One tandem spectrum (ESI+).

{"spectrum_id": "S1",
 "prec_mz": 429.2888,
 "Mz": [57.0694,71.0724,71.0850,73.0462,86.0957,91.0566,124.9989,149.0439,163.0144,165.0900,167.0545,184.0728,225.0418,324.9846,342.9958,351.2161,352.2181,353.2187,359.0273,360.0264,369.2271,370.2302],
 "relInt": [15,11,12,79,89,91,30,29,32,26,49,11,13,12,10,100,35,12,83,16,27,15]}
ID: Small ions: 165.0900 C10H13O2+, 149.0439 C5H9O5+, 86.0957 C5H12N+, 71.0850 C5H11+, 57.0694 C4H9+. No formula scored well. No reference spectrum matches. Eluted at 15.4 min.

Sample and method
Instrument: Orbitrap Fusion Lumos
Run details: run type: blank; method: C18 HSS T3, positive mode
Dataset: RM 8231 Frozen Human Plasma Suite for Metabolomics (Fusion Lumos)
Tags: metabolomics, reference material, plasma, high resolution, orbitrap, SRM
